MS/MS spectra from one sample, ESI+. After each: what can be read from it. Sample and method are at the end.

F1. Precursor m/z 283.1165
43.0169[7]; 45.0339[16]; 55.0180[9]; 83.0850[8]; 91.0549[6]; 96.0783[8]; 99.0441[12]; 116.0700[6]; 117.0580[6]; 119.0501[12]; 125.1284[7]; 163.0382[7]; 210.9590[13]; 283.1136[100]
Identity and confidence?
Low-mass fragments fit 116.0700 C5H10NO2+, 99.0441 C5H7O2+, 83.0850 C6H11+, 55.0180 C3H3O+, 45.0339 C2H5O+. No confident formula. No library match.

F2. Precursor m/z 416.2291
86.0969[15] "C5H12N+"; 110.0713[58] "C5H8N3+"; 138.0658[19] "C6H8N3O+"; 166.0612[84] "C7H8N3O2+"; 178.1332[19] "C10H16N3+"; 205.1428[13] "C10H21O4+"; 223.1557[68] "C11H19N4O+"; 234.1227[41] "C12H16N3O2+"; 251.1496[100] "C12H19N4O2+"; 285.1384[15] "C20H17N2+"; 303.1433[76]; 304.1494[8]; 381.1926[9] "C21H25N4O3+"; 416.2277[17] "C21H30N5O4+ precursor"
Annotation?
[M+H]+ of C21H29N5O4; a weak lead is CC(C)CC(N)C(=O)NC(Cc1cnc[nH]1)C(=O)NC(Cc1ccccc1)C(=O)O or something close to it. Class: Polypeptides.
Candidates for C21H29N5O4 [M+H]+, with the chance of each: CC(C)CC(N)C(=O)NC(Cc1cnc[nH]1)C(=O)NC(Cc1ccccc1)C(=O)O, p=0.52; CCC(C)C(N)C(=O)NC(Cc1cnc[nH]1)C(=O)NC(Cc1ccccc1)C(=O)O, p=0.06; not listed, p=0.42

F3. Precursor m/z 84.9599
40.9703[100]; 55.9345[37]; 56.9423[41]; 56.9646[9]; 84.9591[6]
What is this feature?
Reads as inorganic or metal-containing ion.

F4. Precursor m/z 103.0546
51.0235[16] "C4H3+"; 72.9363[5]; 77.0388[100] "C6H5+"; 103.0546[28] "C8H7+ precursor"
Identity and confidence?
Ion formula probably C8H7+.

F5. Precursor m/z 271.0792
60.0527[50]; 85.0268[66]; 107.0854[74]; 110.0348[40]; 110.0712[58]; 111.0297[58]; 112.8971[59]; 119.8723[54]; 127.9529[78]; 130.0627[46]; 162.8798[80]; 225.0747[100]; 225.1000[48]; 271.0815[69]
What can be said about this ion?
Low-mass fragments fit 110.0712 C5H8N3+, 110.0348 C4H4N3O+, 107.0854 C8H11+. Possible markers: 110.0712 (histidine immonium). No confident formula. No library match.

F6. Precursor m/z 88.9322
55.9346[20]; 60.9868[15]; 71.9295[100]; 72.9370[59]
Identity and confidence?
Reads as inorganic or metal-containing ion.

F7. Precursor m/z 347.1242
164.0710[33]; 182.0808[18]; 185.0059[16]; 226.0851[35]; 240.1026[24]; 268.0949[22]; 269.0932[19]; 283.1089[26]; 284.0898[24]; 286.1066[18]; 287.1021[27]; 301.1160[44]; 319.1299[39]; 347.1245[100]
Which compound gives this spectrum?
Ion formula probably C17H19N2O6+.

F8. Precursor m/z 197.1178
43.0544[14] "C3H7+"; 80.9650[11]; 91.0528[17]; 93.0690[18] "C7H9+"; 105.0694[23] "C8H9+"; 107.0854[57] "C8H11+"; 109.0628[14]; 119.0856[19] "C9H11+"; 121.0648[12] "C8H9O+"; 121.0827[11]; 133.1011[100] "C10H13+"; 135.1160[20] "C10H15+"; 161.0977[11]; 179.1059[13] "C11H15O2+"
Annotation?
[M+H]+ of C11H16O3; best candidate, uncertain: Loliolide, CC1(C)CC(O)CC2(C)OC(=O)C=C12.
Candidates for C11H16O3 [M+H]+, with the chance of each: Loliolide, CC1(C)CC(O)CC2(C)OC(=O)C=C12, p=0.68; 9-ethyl-8-hydroxy-4-oxatricyclo[5.2.1.02,6]decan-3-one, CCC1C(O)C2CC1C1C(=O)OCC21, p=0.05; 8-ethyl-9-hydroxy-4-oxatricyclo[5.2.1.02,6]decan-3-one, CCC1C(O)C2CC1C1COC(=O)C21, p=0.04; 8-hydroxy-5,5-dimethyl-4-oxatricyclo[5.2.1.02,6]decan-3-one, CC1(C)OC(=O)C2C3CC(O)C(C3)C21, p=0.04; not listed, p=0.19

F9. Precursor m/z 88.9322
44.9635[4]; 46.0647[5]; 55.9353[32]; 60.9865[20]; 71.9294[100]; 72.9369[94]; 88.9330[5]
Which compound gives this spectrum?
Reads as inorganic or metal-containing ion.

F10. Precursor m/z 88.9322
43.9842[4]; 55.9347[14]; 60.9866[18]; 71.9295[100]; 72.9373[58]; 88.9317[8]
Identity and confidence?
Reads as inorganic or metal-containing ion.

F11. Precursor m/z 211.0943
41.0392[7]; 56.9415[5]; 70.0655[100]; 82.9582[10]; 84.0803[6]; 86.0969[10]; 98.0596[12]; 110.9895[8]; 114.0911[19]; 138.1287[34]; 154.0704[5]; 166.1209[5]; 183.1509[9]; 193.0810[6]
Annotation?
No confident formula. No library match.

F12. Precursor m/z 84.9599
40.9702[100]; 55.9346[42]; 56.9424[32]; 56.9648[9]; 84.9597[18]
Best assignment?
Reads as inorganic or metal-containing ion.

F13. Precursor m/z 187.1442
41.0384[27] "C3H5+"; 56.0501[85] "C3H6N+"; 58.0652[31] "C3H8N+"; 68.0488[16] "C4H6N+"; 70.0661[17]; 74.0602[100] "C3H8NO+"; 80.0497[17] "C5H6N+"; 81.0697[21] "C6H9+"; 84.0435[21] "C4H6NO+"; 86.0963[80] "C5H12N+"; 100.0754[19] "C5H10NO+"; 124.1115[21] "C8H14N+"; 126.0898[22]; 142.1230[16] "C8H16NO+"
What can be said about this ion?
Ion formula C9H19N2O2+; adduct and structure open. A better scan would help confirm this.

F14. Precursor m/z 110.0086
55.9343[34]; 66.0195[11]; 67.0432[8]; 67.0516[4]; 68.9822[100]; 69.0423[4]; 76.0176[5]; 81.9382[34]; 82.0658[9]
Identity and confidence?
Reads as inorganic or metal-containing ion.

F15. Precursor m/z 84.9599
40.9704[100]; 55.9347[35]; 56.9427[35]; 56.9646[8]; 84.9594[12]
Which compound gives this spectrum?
Reads as inorganic or metal-containing ion.

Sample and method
Organism or sample type: Homo sapiens
Mass spectrometer: 6545 Q-TOF LC/MS
Dose: 15 uL injection
Data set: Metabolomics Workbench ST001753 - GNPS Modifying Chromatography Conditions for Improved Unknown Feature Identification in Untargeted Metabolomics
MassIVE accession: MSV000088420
